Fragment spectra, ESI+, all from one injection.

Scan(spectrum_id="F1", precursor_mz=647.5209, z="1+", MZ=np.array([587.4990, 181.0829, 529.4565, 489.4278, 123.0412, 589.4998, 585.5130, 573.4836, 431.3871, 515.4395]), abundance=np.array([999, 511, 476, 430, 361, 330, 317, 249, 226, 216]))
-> Best ion formula, uncertain: C38H72NaO6+. A better scan would help confirm this. (p = 0.77). RT 11.7 min.
Peak assignments: 587.4990: C36H68NaO4+ | 515.4395: C32H60NaO3+ | 181.0829: C8H14NaO3+

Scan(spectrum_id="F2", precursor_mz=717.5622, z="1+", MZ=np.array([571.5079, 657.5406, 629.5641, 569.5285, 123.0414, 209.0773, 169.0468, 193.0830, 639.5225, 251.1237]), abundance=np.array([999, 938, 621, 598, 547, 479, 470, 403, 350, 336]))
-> Losses from the precursor: C2H4O2 to 657.5406. No confident formula. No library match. RT 12.1 min.

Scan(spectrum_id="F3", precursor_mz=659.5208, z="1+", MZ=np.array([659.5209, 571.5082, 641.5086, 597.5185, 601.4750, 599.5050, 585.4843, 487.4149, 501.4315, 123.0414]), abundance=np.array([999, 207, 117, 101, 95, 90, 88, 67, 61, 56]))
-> Best ion formula, uncertain: C39H72NaO6+. RT 11.6 min.
Peak assignments: 659.5209: C39H72NaO6+ (precursor) | 641.5086: C39H70NaO5+ | 601.4750: C36H66NaO5+ | 599.5050: C39H67O4+ | 597.5185: C38H70NaO3+ | 501.4315: C33H57O3+ | 487.4149: C32H55O3+

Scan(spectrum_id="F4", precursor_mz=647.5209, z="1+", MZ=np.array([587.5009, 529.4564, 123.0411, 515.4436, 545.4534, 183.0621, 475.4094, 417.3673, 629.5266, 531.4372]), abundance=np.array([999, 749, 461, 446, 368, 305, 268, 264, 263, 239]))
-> Losses from the precursor: C2H4O2 to 587.5009. No confident formula. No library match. RT 12.0 min.

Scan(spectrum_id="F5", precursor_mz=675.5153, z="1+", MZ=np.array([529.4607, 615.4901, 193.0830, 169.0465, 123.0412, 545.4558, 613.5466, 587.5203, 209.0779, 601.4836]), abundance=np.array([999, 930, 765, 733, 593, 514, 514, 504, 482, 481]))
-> Losses from the precursor: C2H4O2 to 615.4901. Tentative formulas, best first: C39H72NaO7+ (score 0.16, explains 86%). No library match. RT 11.5 min.

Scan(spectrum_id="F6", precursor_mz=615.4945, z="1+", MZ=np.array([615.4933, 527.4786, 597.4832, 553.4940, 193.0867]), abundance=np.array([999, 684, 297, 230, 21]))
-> Likely formula C37H68O5 ([M+Na]+, ion C37H68NaO5+). (p = 0.72). RT 11.6 min.
Peak assignments: 615.4933: C37H68NaO5+ (precursor) | 597.4832: C37H66NaO4+ | 553.4940: C36H66NaO2+
Candidates for C37H68O5 [M+Na]+, with the chance of each: reticulation-1, CCCCCCCCCCCCC(O)C1CCC(C(O)CCCCCCCCCCCCCCC2=CC(C)OC2=O)O1 (0.10) | CCCCCCCCCCCCC=CCCC(O)C(O)CCCCCCC(O)CCCCCCCC1=CC(C)OC1=O (0.09) | CCCCCCC=CCCCCCCCC(=O)C(O)(C(=O)CCCCCCCC=CCCCCCCCC)C(O)CO (0.05) | uvariamicin-I, CCCCCCCCCCCCCCC(O)C1CCC(C(O)CCCCCCCCCCCCC2=CC(C)OC2=O)O1 (0.03) | none of these (0.73)

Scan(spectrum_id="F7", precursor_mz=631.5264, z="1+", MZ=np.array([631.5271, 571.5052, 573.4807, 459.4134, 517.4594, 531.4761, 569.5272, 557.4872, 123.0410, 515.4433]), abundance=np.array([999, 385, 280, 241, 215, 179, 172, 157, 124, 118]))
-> Losses from the precursor: C2H4O2 to 571.5052. Tentative formulas, best first: C38H72NaO5+ (score 0.09, explains 100%). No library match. RT 12.1 min.

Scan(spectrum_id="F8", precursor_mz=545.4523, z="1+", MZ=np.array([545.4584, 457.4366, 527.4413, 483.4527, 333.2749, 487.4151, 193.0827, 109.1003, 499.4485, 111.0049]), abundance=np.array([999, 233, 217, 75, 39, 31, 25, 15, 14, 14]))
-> Losses from the precursor: H2O to 527.4413. Tentative formulas, best first: C30H61N2O6+ (score 0.80, explains 88%); C33H62NaO4+ (score 0.16, explains 100%). Top candidate: [M+H]+ of C30H60N2O6. Assuming C30H61N2O6+: peaks explained: 527.4413 C30H59N2O5+, 499.4485 C29H59N2O4+, 483.4527 C29H59N2O3+, 457.4366 C27H57N2O3+, 333.2749 C17H37N2O4+, 193.0827 C6H13N2O5+, 109.1003 C8H13+. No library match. RT 11.5 min.

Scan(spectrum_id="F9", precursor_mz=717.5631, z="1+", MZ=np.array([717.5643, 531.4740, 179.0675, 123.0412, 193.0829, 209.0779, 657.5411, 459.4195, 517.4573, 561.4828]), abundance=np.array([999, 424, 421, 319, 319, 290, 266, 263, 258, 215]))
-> Losses from the precursor: C2H4O2 to 657.5411. No confident formula. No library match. RT 11.6 min.

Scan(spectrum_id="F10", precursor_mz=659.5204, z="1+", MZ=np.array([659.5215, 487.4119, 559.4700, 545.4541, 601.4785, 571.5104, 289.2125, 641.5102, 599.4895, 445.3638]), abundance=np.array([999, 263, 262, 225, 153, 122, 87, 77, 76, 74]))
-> Losses from the precursor: H2O to 641.5102. No confident formula. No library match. RT 11.4 min.

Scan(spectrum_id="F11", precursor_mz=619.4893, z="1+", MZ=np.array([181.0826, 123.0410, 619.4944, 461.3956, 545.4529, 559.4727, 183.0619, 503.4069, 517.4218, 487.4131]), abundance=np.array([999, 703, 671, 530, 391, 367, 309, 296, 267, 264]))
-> Tentative formulas, best first: C36H68NaO6+ (score 0.42, explains 92%). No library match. RT 11.4 min.

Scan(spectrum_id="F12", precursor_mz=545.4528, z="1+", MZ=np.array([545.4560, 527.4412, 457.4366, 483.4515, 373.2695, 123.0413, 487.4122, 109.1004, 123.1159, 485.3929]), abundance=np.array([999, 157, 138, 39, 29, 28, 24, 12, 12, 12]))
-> Best ion formula, uncertain: C33H62NaO4+. (p = 0.53). RT 11.6 min.
Peak assignments: 545.4560: C33H62NaO4+ (precursor) | 527.4412: C33H60NaO3+ | 485.3929: C30H54NaO3+ | 483.4515: C32H60NaO+ | 373.2695: C22H38NaO3+ | 123.1159: C9H15+ | 109.1004: C8H13+

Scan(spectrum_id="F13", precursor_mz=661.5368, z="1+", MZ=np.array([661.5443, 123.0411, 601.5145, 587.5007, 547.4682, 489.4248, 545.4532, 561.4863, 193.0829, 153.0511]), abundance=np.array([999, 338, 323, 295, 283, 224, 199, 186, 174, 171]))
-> Losses from the precursor: C2H4O2 to 601.5145. No confident formula. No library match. RT 11.9 min.

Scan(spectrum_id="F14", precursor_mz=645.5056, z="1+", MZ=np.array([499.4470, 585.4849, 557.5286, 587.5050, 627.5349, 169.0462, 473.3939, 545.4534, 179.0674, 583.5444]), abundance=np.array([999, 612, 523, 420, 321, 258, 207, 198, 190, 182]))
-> Losses from the precursor: C2H4O2 to 585.4849, C6H10O4 to 499.4470. Tentative formulas, best first: C38H70NaO6+ (score 0.08, explains 83%). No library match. RT 11.6 min.

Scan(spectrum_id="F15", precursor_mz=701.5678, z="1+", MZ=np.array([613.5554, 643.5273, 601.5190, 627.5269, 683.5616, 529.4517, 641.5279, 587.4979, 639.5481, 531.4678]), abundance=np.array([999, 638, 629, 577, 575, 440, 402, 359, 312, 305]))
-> No confident formula. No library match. RT 12.1 min.

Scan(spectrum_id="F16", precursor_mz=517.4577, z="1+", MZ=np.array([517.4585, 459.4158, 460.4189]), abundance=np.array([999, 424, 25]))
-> Best ion formula, uncertain: C32H62NaO3+. (p = 0.57). RT 11.8 min.

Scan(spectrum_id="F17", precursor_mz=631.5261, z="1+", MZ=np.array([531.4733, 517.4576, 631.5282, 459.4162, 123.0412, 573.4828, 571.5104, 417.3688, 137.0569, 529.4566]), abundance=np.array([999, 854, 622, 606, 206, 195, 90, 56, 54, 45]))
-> Best ion formula, uncertain: C38H72NaO5+. (p = 0.53). RT 11.9 min.
Peak assignments: 631.5282: C38H72NaO5+ (precursor) | 571.5104: C38H67O3+ | 137.0569: C6H10NaO2+

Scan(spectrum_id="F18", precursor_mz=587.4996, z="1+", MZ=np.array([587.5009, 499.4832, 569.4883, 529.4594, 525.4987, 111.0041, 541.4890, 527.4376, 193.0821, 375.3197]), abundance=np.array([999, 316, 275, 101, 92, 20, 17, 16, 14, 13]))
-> Best ion formula, uncertain: C36H68NaO4+. (p = 0.68). RT 12.0 min.
Peak assignments: 587.5009: C36H68NaO4+ (precursor) | 569.4883: C36H66NaO3+ | 525.4987: C35H66NaO+ | 375.3197: C23H44NaO2+ | 193.0821: C9H14NaO3+ | 111.0041: C3H4NaO3+

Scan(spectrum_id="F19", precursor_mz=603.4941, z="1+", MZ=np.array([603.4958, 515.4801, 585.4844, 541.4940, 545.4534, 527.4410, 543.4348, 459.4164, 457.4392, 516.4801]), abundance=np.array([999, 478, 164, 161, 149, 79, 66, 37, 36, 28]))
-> Likely formula C36H68O5 ([M+Na]+, ion C36H68NaO5+). (p = 0.75). RT 11.5 min.
Peak assignments: 603.4958: C36H68NaO5+ (precursor) | 585.4844: C36H66NaO4+ | 543.4348: C33H60NaO4+ | 541.4940: C35H66NaO2+

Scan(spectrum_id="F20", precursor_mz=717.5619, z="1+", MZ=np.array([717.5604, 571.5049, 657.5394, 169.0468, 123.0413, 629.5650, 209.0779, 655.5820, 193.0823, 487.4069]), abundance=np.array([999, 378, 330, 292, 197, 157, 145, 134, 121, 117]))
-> Losses from the precursor: C2H4O2 to 657.5394, C6H10O4 to 571.5049. No confident formula. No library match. RT 12.1 min.

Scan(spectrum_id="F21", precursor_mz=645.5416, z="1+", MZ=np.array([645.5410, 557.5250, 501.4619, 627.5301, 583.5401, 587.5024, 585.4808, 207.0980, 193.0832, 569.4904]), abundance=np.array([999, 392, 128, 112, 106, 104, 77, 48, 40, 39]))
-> Best ion formula, uncertain: C39H74NaO5+. (p = 0.83). RT 12.0 min.
Peak assignments: 645.5410: C39H74NaO5+ (precursor) | 627.5301: C39H72NaO4+ | 585.4808: C36H66NaO4+ | 583.5401: C38H72NaO2+ | 207.0980: C10H16NaO3+ | 193.0832: C9H14NaO3+

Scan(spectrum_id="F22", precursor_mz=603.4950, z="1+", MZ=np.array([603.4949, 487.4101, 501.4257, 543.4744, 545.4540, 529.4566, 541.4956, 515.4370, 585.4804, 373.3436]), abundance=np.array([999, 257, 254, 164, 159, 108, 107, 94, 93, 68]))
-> Losses from the precursor: C2H4O2 to 543.4744. Tentative formulas, best first: C36H68NaO5+ (score 0.32, explains 95%). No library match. RT 12.0 min.

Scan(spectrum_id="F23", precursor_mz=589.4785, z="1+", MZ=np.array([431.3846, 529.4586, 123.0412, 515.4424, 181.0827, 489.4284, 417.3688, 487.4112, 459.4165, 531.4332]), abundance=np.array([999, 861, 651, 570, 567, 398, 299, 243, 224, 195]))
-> Losses from the precursor: C2H4O2 to 529.4586. No confident formula. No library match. RT 11.6 min.

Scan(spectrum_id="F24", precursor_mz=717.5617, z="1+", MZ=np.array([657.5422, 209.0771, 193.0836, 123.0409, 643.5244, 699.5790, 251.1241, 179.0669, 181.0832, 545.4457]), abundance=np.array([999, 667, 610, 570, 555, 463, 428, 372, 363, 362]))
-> Losses from the precursor: C2H4O2 to 657.5422. No confident formula. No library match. RT 11.9 min.

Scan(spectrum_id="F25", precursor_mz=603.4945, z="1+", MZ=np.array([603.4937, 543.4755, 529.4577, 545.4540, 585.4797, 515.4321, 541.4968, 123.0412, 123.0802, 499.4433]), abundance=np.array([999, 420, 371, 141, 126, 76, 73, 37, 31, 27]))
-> Best ion formula, uncertain: C36H68NaO5+. (p = 0.68). RT 11.8 min.
Peak assignments: 603.4937: C36H68NaO5+ (precursor) | 585.4797: C36H66NaO4+ | 541.4968: C35H66NaO2+ | 499.4433: C32H60NaO2+

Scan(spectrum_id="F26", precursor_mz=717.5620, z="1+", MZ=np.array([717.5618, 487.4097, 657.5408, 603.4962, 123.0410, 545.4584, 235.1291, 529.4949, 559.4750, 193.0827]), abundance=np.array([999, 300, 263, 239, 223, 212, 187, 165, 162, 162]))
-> Losses from the precursor: C2H4O2 to 657.5408. No confident formula. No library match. RT 11.5 min.

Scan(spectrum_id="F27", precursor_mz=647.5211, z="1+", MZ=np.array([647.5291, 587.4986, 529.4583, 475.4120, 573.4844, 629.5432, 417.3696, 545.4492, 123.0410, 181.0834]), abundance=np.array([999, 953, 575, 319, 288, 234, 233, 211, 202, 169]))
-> Losses from the precursor: C2H4O2 to 587.4986. Tentative formulas, best first: C38H72NaO6+ (score 0.10, explains 90%). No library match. RT 11.9 min.

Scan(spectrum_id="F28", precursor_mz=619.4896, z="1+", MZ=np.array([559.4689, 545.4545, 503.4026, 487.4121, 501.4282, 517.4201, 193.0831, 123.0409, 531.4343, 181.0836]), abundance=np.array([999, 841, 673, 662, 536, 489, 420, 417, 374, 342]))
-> Losses from the precursor: C2H4O2 to 559.4689. Tentative formulas, best first: C36H68NaO6+ (score 0.42, explains 96%). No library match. RT 11.6 min.

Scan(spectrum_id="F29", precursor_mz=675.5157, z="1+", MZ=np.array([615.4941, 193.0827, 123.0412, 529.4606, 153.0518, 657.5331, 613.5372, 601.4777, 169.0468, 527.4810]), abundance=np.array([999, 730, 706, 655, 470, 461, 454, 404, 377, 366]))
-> Losses from the precursor: C2H4O2 to 615.4941, C6H10O4 to 529.4606. No confident formula. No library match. RT 11.6 min.

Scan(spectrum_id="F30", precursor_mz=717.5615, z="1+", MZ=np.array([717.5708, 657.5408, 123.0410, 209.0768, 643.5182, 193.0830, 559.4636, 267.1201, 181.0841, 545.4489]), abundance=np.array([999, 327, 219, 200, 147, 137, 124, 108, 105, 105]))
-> Losses from the precursor: C2H4O2 to 657.5408. No confident formula. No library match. RT 11.9 min.

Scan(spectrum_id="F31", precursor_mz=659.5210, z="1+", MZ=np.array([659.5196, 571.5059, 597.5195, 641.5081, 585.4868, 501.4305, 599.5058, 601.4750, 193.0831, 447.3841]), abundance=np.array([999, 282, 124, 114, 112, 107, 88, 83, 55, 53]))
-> Losses from the precursor: H2O to 641.5081. Tentative formulas, best first: C39H72NaO6+ (score 0.29, explains 90%). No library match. RT 11.7 min.

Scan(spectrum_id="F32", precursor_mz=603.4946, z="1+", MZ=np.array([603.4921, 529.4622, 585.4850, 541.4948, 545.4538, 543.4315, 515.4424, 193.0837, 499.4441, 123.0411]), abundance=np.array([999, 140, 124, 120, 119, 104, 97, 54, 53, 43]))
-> Best ion formula, uncertain: C36H68NaO5+. A better scan would help confirm this. (p = 0.75). RT 11.7 min.
Peak assignments: 603.4921: C36H68NaO5+ (precursor) | 585.4850: C36H66NaO4+ | 541.4948: C35H66NaO2+ | 529.4622: C35H61O3+ | 499.4441: C32H60NaO2+ | 193.0837: C9H14NaO3+

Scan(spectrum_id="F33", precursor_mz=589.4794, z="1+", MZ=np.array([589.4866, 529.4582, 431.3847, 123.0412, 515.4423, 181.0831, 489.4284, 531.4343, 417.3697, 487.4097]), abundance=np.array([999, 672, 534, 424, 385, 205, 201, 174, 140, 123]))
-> Losses from the precursor: C2H4O2 to 529.4582. Tentative formulas, best first: C35H66NaO5+ (score 0.27, explains 100%). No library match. RT 11.6 min.

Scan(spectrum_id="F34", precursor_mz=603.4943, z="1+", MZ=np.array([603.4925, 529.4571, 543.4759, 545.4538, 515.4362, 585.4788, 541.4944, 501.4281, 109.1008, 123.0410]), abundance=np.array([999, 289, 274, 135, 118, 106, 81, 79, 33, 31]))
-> Best ion formula, uncertain: C36H68NaO5+. (p = 0.68). RT 11.8 min.
Peak assignments: 603.4925: C36H68NaO5+ (precursor) | 541.4944: C35H66NaO2+ | 109.1008: C8H13+

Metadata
Instrument: LTQ Orbitrap Elite
Run type: standard
Material: sea spray aerosol on filter
Title: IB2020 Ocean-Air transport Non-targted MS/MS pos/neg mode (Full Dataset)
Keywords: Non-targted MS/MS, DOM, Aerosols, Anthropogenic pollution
